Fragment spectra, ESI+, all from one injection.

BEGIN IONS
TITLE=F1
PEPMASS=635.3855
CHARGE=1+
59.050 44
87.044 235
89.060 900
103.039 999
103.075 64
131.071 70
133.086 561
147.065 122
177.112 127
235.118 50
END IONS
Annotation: Main product ions: 103.039 C4H7O3+, 89.060 C4H9O2+. [M+H]+ of C28H58O15, probably HO-PEG14-OH, OCCOCCOCCOCCOCCOCCOCCOCCOCCOCCOCCOCCOCCOCCO. (p = 0.75). RT 171 s.
Chance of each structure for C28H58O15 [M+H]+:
HO-PEG14-OH, OCCOCCOCCOCCOCCOCCOCCOCCOCCOCCOCCOCCOCCOCCO (75%)
none of these (25%)

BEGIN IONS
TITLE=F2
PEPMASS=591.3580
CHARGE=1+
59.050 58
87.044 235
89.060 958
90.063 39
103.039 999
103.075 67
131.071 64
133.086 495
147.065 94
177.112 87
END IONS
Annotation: Peaks explained: 133.086 C6H13O3+, 103.039 C4H7O3+, 89.060 C4H9O2+. Tentatively HO-PEG13-OH, OCCOCCOCCOCCOCCOCCOCCOCCOCCOCCOCCOCCOCCO (C26H54O14, [M+H]+). Likely class: Organooxygen compounds. (p = 0.68). RT 167 s.
Chance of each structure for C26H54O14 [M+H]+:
HO-PEG13-OH, OCCOCCOCCOCCOCCOCCOCCOCCOCCOCCOCCOCCOCCO (68%)
none of these (32%)

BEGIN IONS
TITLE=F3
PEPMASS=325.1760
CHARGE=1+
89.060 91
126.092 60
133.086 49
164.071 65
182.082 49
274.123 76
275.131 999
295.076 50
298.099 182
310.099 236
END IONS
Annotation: Best ion formula, uncertain: C16H25N2O5+. Another ion of the same compound would help confirm this. RT 166 s.

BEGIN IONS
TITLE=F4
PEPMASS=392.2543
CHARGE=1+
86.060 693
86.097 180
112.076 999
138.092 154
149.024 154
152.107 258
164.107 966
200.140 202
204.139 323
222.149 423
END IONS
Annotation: Fragment formulas: 222.149 C13H20NO2+, 204.139 C13H18NO+, 164.107 C10H14NO+, 152.107 C9H14NO+, 112.076 C6H10NO+, 86.060 C4H8NO+. Best ion formula, uncertain: C21H34N3O4+. (p = 0.59). RT 165 s.

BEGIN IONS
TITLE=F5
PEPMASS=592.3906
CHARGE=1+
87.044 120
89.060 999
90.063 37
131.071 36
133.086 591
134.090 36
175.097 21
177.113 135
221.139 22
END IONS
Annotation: Main product ions: 133.086 C6H13O3+, 89.060 C4H9O2+. Ion C26H58NO13+, likely [M+NH4]+ of C26H54O13; structure open. Likely class: Organooxygen compounds. (p = 0.77). RT 164 s.
Chance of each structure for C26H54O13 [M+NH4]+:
CCOCCOCCOCCOCCOCCOCCOCCOCCOCCOCCOCCOCCO (43%)
OCCOCCOCCOCCOCCOCCCCOCCOCCOCCOCCOCCOCCO (5%)
none of these (52%)

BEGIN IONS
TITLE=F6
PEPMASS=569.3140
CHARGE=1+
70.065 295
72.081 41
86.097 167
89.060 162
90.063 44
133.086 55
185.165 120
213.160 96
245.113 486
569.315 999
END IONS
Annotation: Low-mass fragments fit 89.060 C4H9O2+, 86.097 C5H12N+, 70.065 C4H8N+. RT 163 s.

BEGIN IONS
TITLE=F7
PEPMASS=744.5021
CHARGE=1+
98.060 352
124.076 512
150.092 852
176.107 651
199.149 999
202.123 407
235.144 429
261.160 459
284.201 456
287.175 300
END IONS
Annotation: Low-mass fragments fit 150.092 C9H12NO+, 124.076 C7H10NO+, 98.060 C5H8NO+. RT 168 s.

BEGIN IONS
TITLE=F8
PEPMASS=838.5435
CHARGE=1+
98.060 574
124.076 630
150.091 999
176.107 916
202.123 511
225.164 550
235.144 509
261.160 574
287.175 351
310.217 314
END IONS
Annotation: Low-mass fragments fit 150.091 C9H12NO+, 124.076 C7H10NO+, 98.060 C5H8NO+. RT 172 s.

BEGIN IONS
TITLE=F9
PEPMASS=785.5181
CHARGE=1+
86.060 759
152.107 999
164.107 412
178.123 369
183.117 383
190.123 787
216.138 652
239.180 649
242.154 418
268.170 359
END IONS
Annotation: Low-mass fragments fit 164.107 C10H14NO+, 152.107 C9H14NO+, 86.060 C4H8NO+. RT 165 s.

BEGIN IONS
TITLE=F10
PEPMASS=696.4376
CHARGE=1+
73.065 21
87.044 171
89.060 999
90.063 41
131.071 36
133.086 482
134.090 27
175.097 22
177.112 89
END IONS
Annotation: Fragment formulas: 133.086 C6H13O3+, 89.060 C4H9O2+, 87.044 C4H7O2+. [M+NH4]+ of C30H62O16, probably HO-PEG15-OH, OCCOCCOCCOCCOCCOCCOCCOCCOCCOCCOCCOCCOCCOCCOCCO. Likely class: Organooxygen compounds. (p = 0.89). RT 172 s.
Chance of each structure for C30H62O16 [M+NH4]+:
HO-PEG15-OH, OCCOCCOCCOCCOCCOCCOCCOCCOCCOCCOCCOCCOCCOCCOCCO (89%)
none of these (11%)

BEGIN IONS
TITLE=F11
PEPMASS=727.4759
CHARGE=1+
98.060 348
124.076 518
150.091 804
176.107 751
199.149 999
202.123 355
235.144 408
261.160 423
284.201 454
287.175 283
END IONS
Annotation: Low-mass fragments fit 150.091 C9H12NO+, 124.076 C7H10NO+, 98.060 C5H8NO+. RT 167 s.

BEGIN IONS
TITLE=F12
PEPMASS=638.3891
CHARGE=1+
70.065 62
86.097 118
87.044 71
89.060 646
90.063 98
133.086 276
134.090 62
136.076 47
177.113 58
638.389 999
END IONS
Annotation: Low-mass fragments fit 133.086 C6H13O3+, 89.060 C4H9O2+, 86.097 C5H12N+. Ranked ion formulas (unconfirmed): C34H56NO10+ (score 0.18, explains 57%). RT 164 s.

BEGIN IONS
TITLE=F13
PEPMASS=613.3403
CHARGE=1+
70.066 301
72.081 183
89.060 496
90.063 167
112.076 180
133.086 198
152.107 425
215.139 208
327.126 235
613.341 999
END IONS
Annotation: Low-mass fragments fit 152.107 C9H14NO+, 89.060 C4H9O2+, 70.066 C4H8N+. RT 167 s.

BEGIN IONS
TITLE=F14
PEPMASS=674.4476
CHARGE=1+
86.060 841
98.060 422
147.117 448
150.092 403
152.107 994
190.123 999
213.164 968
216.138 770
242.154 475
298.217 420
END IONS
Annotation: Ranked ion formulas (unconfirmed): C35H64NO11+ (score 0.80, explains 97%). If C35H64NO11+: fragment formulas: 216.138 C14H18NO+, 213.164 C16H21+, 190.123 C12H16NO+, 152.107 C9H14NO+. RT 164 s.

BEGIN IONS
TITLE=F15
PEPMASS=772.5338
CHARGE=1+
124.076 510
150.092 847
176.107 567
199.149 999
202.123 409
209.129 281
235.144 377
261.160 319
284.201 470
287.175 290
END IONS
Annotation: Low-mass fragments fit 150.092 C9H12NO+, 124.076 C7H10NO+. RT 168 s.

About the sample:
Organism or sample type: Homo sapiens
Instrument: Q Exactive
Study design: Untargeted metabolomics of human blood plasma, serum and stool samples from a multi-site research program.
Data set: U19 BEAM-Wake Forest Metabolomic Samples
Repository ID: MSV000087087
